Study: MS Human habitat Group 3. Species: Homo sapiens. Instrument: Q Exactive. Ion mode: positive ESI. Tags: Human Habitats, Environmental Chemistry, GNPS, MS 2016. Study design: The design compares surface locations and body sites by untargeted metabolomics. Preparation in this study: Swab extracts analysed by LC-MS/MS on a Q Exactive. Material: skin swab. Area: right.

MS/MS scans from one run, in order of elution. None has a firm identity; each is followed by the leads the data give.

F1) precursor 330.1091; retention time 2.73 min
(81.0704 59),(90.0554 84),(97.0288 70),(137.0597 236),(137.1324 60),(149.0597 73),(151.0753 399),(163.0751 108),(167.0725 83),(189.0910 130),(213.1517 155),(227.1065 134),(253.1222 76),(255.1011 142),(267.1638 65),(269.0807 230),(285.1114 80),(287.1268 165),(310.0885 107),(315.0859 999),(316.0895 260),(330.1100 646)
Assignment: Reads as metal adduct ion. Estimated probability 0.56.

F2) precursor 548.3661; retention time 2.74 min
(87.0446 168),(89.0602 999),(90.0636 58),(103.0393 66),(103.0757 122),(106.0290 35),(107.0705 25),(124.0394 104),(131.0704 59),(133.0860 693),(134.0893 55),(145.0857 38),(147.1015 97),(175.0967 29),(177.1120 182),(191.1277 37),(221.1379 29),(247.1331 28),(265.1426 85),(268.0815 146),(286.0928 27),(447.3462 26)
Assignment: Likely formula C24H50O12 ([M+NH4]+, ion C24H54NO12+). Likely class: Organooxygen compounds. Estimated probability 0.90.
Assigned peaks: 87.0446 = C4H7O2+; 89.0602 = C4H9O2+; 103.0393 = C4H7O3+; 103.0757 = C5H11O2+; 131.0704 = C6H11O3+; 147.1015 = C7H15O3+; 265.1426 = C15H21O4+
Possible structures for C24H50O12 [M+NH4]+ (probability): 0.13 CCOCCOCCOCCOCCOCCOCCOCCOCCOCCOCCOCCO (in silico); 0.87 not listed

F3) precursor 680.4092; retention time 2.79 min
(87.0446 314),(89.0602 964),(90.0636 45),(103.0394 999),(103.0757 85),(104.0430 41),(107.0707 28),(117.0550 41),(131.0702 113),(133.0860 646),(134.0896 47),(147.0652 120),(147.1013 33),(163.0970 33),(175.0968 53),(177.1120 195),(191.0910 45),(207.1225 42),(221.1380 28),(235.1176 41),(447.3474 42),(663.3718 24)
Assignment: Likely formula C29H58O16 ([M+NH4]+, ion C29H62NO16+). Likely class: Carboxylic acids and derivatives. Estimated probability 0.78.
Assigned peaks: 87.0446 = C4H7O2+; 89.0602 = C4H9O2+; 103.0394 = C4H7O3+; 103.0757 = C5H11O2+; 117.0550 = C5H9O3+; 131.0702 = C6H11O3+; 147.0652 = C6H11O4+; 175.0968 = C8H15O4+; 191.0910 = C8H15O5+; 207.1225 = C9H19O5+; 235.1176 = C10H19O6+
Possible structures for C29H58O16 [M+NH4]+ (probability): 0.21 O=C(O)CCOCCOCCOCCOCCOCCOCCOCCOCCOCCOCCOCCOCCOCCO; 0.11 COC(=O)COCCOCCOCCOCCOCCOCCOCCOCCOCCOCCOCCOCCOCCO; 0.04 O=COCCOCCOCCOCCOCCOCCOCCOCCOCCOCCOCCOCCOCCOCCO (in silico); 0.64 not listed

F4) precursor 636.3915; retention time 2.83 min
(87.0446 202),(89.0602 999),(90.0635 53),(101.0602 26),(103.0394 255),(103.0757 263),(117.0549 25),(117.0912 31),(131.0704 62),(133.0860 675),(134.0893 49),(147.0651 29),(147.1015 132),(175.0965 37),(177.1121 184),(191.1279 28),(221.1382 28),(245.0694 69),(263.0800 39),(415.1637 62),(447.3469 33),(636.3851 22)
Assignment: Small ions: 103.0757 C5H11O2+, 103.0394 C4H7O3+, 89.0602 C4H9O2+, 87.0446 C4H7O2+.

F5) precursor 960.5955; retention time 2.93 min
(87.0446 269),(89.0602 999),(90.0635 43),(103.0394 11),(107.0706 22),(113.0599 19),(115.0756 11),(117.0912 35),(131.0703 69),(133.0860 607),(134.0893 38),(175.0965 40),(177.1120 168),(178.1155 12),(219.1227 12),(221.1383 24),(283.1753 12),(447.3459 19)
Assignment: [M+NH4]+ of C42H86O22, probably OCCOCCOCCOCCOCCOCCOCCOCCOCCOCCOCCOCCOCCOCCOCCOCCOCCOCCOCCOCCOCCO. Likely class: Organooxygen compounds. Estimated probability 0.77.
Assigned peaks: 87.0446 = C4H7O2+; 89.0602 = C4H9O2+; 131.0703 = C6H11O3+
Possible structures for C42H86O22 [M+NH4]+ (probability): 0.77 OCCOCCOCCOCCOCCOCCOCCOCCOCCOCCOCCOCCOCCOCCOCCOCCOCCOCCOCCOCCOCCO; 0.23 not listed

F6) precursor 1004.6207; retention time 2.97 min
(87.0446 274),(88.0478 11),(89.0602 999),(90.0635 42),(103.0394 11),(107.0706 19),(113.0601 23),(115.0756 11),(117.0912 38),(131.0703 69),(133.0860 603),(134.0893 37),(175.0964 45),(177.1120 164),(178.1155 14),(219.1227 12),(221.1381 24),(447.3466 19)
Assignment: [M+NH4]+ of C44H90O23, probably OCCOCCOCCOCCOCCOCCOCCOCCOCCOCCOCCOCCOCCOCCOCCOCCOCCOCCOCCOCCOCCOCCO. Likely class: Organooxygen compounds. Estimated probability 0.75.
Assigned peaks: 87.0446 = C4H7O2+; 89.0602 = C4H9O2+; 131.0703 = C6H11O3+; 175.0964 = C8H15O4+
Possible structures for C44H90O23 [M+NH4]+ (probability): 0.75 OCCOCCOCCOCCOCCOCCOCCOCCOCCOCCOCCOCCOCCOCCOCCOCCOCCOCCOCCOCCOCCOCCO; 0.25 not listed

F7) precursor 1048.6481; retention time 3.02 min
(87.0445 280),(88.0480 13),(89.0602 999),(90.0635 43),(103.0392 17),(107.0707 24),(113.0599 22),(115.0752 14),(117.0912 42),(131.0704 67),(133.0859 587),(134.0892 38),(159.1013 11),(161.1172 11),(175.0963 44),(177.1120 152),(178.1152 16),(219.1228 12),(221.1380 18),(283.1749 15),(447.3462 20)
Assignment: [M+NH4]+ of C46H94O24; best candidate, uncertain: OCCOCCOCCOCCOCCOCCOCCOCCOCCOCCOCCOCCOCCOCCOCCOCCOCCOCCOCCOCCOCCOCCOCCO. Estimated probability 0.67.
Assigned peaks: 87.0445 = C4H7O2+; 89.0602 = C4H9O2+; 117.0912 = C6H13O2+; 131.0704 = C6H11O3+; 175.0963 = C8H15O4+
Possible structures for C46H94O24 [M+NH4]+ (probability): 0.67 OCCOCCOCCOCCOCCOCCOCCOCCOCCOCCOCCOCCOCCOCCOCCOCCOCCOCCOCCOCCOCCOCCOCCO; 0.33 not listed

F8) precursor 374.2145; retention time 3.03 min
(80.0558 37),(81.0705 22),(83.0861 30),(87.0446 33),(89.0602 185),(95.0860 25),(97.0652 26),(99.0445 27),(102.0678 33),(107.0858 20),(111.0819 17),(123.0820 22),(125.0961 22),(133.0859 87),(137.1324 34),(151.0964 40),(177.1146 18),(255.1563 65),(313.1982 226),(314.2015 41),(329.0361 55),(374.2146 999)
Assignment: Small ions: 137.1324 C10H17+, 107.0858 C8H11+, 99.0445 C5H7O2+, 97.0652 C6H9O+, 95.0860 C7H11+, 89.0602 C4H9O2+, 87.0446 C4H7O2+, 83.0861 C6H11+, 81.0705 C6H9+.

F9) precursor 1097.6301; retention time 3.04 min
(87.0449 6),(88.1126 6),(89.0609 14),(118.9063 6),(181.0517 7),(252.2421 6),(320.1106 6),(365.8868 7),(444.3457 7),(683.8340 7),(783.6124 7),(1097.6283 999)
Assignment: Tentative composition C48H98NaO25+. This ion alone may not settle the call.

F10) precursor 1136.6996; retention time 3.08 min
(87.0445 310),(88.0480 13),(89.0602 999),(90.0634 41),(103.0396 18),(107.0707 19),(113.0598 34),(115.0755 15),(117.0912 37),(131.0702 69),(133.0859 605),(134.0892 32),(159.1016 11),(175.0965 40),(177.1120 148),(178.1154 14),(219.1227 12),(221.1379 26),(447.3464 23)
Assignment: [M+NH4]+ of C50H102O26; best candidate, uncertain: OCCOCCOCCOCCOCCOCCOCCOCCOCCOCCOCCOCCOCCOCCOCCOCCOCCOCCOCCOCCOCCOCCOCCOCCOCCO. Estimated probability 0.67.
Assigned peaks: 87.0445 = C4H7O2+; 89.0602 = C4H9O2+; 131.0702 = C6H11O3+
Possible structures for C50H102O26 [M+NH4]+ (probability): 0.67 OCCOCCOCCOCCOCCOCCOCCOCCOCCOCCOCCOCCOCCOCCOCCOCCOCCOCCOCCOCCOCCOCCOCCOCCOCCO; 0.33 not listed

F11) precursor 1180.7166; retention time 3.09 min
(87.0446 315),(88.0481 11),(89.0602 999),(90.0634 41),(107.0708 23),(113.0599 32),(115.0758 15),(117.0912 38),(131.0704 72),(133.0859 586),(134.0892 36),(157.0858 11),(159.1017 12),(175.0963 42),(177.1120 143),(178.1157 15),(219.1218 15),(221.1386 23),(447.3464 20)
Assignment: [M+NH4]+ of C52H106O27; best candidate, uncertain: OCCOCCOCCOCCOCCOCCOCCOCCOCCOCCOCCOCCOCCOCCOCCOCCOCCOCCOCCOCCOCCOCCOCCOCCOCCOCCO. Estimated probability 0.56.
Assigned peaks: 87.0446 = C4H7O2+; 89.0602 = C4H9O2+; 131.0704 = C6H11O3+; 175.0963 = C8H15O4+
Possible structures for C52H106O27 [M+NH4]+ (probability): 0.56 OCCOCCOCCOCCOCCOCCOCCOCCOCCOCCOCCOCCOCCOCCOCCOCCOCCOCCOCCOCCOCCOCCOCCOCCOCCOCCO; 0.44 not listed

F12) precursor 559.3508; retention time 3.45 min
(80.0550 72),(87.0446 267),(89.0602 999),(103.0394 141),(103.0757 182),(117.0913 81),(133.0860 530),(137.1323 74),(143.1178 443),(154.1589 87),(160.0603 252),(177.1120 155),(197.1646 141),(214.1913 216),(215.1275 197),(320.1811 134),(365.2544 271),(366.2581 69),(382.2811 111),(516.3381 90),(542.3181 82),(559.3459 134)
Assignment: Tentative composition C25H52NO12+. What was isolated is the M+1 isotope of that ion. Estimated probability 0.63.

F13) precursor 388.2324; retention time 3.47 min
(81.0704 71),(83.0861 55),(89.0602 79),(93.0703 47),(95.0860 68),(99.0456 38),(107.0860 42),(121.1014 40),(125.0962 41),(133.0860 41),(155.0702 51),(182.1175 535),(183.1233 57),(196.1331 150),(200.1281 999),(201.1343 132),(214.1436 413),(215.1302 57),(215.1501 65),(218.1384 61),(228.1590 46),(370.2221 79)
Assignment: Tentative composition C19H34NO7+. This spectrum alone may not be enough to confirm it. Estimated probability 0.58.
Assigned peaks: 81.0704 = C6H9+; 83.0861 = C6H11+; 89.0602 = C4H9O2+; 93.0703 = C7H9+; 95.0860 = C7H11+; 107.0860 = C8H11+; 121.1014 = C9H13+; 125.0962 = C8H13O+; 155.0702 = C8H11O3+; 182.1175 = C10H16NO2+; 196.1331 = C11H18NO2+ (loss of C8H16O5); 200.1281 = C10H18NO3+ (loss of C9H16O4); 214.1436 = C11H20NO3+ (loss of C8H14O4); 218.1384 = C10H20NO4+ (loss of C9H14O3); 228.1590 = C12H22NO3+ (loss of C7H12O4); 370.2221 = C19H32NO6+ (loss of H2O)

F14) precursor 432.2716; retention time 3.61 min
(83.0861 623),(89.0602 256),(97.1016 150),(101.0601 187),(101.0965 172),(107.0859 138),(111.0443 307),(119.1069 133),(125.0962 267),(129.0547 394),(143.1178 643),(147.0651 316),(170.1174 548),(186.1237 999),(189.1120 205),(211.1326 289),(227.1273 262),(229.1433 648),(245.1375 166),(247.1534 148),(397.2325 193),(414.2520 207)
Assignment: Tentative formulas, best first: C20H38N3O7+, score 0.16. Small ions: 119.1069 C6H15O2+, 111.0443 C6H7O2+, 107.0859 C8H11+, 101.0965 C6H13O+, 101.0601 C5H9O2+, 97.1016 C7H13+, 89.0602 C4H9O2+, 83.0861 C6H11+.

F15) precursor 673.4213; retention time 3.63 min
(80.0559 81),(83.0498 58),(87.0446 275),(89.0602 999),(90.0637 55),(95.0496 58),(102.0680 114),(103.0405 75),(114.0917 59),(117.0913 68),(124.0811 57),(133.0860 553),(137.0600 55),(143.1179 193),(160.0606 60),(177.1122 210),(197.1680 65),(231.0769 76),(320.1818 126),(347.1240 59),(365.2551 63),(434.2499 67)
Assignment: Small ions: 117.0913 C6H13O2+, 114.0917 C6H12NO+, 95.0496 C6H7O+, 89.0602 C4H9O2+, 87.0446 C4H7O2+, 83.0498 C5H7O+.

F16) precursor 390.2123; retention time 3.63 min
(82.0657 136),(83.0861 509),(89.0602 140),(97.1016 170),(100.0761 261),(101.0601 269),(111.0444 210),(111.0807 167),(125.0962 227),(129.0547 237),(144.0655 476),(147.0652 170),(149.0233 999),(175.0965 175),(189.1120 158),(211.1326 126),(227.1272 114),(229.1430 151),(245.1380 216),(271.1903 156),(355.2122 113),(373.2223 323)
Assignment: Likely formula C18H31NO8 ([M+H]+, ion C18H32NO8+). Estimated probability 0.80.
Assigned peaks: 82.0657 = C5H8N+; 83.0861 = C6H11+; 89.0602 = C4H9O2+; 97.1016 = C7H13+; 100.0761 = C5H10NO+; 101.0601 = C5H9O2+; 111.0444 = C6H7O2+; 111.0807 = C7H11O+; 125.0962 = C8H13O+; 129.0547 = C6H9O3+; 144.0655 = C6H10NO3+; 147.0652 = C6H11O4+; 149.0233 = C8H5O3+; 175.0965 = C8H15O4+; 189.1120 = C9H17O4+; 211.1326 = C12H19O3+ (loss of C6H13NO5); 227.1272 = C12H19O4+ (loss of C6H13NO4); 229.1430 = C12H21O4+ (loss of C6H11NO4); 245.1380 = C12H21O5+ (loss of C6H11NO3); 271.1903 = C15H27O4+ (loss of C3H5NO4)

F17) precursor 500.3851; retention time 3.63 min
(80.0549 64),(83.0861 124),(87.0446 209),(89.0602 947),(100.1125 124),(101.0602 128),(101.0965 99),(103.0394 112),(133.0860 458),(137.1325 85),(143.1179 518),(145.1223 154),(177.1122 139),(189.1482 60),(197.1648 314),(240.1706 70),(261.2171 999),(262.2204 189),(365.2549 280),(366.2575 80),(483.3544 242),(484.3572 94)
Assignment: Small ions: 137.1325 C10H17+, 103.0394 C4H7O3+, 101.0965 C6H13O+, 101.0602 C5H9O2+, 100.1125 C6H14N+, 89.0602 C4H9O2+, 87.0446 C4H7O2+, 83.0861 C6H11+.

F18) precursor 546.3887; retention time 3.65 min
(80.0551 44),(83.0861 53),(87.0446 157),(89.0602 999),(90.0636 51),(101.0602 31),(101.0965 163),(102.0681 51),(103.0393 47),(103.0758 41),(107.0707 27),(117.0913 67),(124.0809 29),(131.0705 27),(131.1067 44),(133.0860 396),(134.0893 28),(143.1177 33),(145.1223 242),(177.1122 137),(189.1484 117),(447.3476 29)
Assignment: Tentative formulas, best first: C27H58NNaO6P+, score 0.24. Small ions: 117.0913 C6H13O2+, 101.0965 C6H13O+, 89.0602 C4H9O2+, 87.0446 C4H7O2+, 83.0861 C6H11+.

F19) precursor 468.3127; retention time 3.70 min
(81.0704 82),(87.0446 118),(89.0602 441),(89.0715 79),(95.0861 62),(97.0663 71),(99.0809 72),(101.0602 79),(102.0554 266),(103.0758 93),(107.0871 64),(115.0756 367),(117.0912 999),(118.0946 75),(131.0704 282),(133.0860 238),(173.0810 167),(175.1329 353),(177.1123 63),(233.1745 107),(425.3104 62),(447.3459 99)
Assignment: Small ions: 117.0912 C6H13O2+, 115.0756 C6H11O2+, 103.0758 C5H11O2+, 102.0554 C4H8NO2+, 101.0602 C5H9O2+, 99.0809 C6H11O+, 95.0861 C7H11+, 89.0715 C3H9N2O+, 89.0602 C4H9O2+, 87.0446 C4H7O2+, 81.0704 C6H9+.

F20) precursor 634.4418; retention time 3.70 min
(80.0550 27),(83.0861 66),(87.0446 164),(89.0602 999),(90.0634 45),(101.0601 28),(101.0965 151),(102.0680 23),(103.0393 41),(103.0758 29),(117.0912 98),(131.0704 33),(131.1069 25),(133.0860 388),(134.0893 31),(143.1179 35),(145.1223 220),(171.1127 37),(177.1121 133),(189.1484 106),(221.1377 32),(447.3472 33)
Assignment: Tentative formulas, best first: C35H60N3O7+, score 0.11. Small ions: 117.0912 C6H13O2+, 101.0965 C6H13O+, 89.0602 C4H9O2+, 87.0446 C4H7O2+, 83.0861 C6H11+.

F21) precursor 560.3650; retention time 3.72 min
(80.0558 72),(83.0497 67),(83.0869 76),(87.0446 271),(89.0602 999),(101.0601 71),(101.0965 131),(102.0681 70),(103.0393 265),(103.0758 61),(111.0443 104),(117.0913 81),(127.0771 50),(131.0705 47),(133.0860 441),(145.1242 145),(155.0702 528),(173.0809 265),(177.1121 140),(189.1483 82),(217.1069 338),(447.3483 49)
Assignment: Tentative composition C25H54NO12+. This spectrum alone may not be enough to confirm it. Estimated probability 0.56.
Assigned peaks: 83.0497 = C5H7O+; 87.0446 = C4H7O2+; 89.0602 = C4H9O2+; 101.0601 = C5H9O2+; 101.0965 = C6H13O+; 103.0393 = C4H7O3+; 103.0758 = C5H11O2+; 111.0443 = C6H7O2+; 117.0913 = C6H13O2+; 131.0705 = C6H11O3+; 155.0702 = C8H11O3+; 173.0809 = C8H13O4+; 189.1483 = C10H21O3+; 217.1069 = C10H17O5+

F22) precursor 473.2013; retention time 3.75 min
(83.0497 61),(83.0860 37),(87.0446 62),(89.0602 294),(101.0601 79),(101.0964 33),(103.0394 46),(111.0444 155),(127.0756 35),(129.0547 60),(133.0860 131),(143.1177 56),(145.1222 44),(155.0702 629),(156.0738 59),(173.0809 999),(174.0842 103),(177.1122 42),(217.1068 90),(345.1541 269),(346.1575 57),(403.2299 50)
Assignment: Tentative composition C22H33O11+. Estimated probability 0.77.
Assigned peaks: 83.0497 = C5H7O+; 87.0446 = C4H7O2+; 89.0602 = C4H9O2+; 101.0601 = C5H9O2+; 103.0394 = C4H7O3+; 111.0444 = C6H7O2+; 129.0547 = C6H9O3+; 145.1222 = C8H17O2+; 155.0702 = C8H11O3+; 173.0809 = C8H13O4+; 217.1068 = C10H17O5+; 345.1541 = C16H25O8+ (loss of C6H8O3)
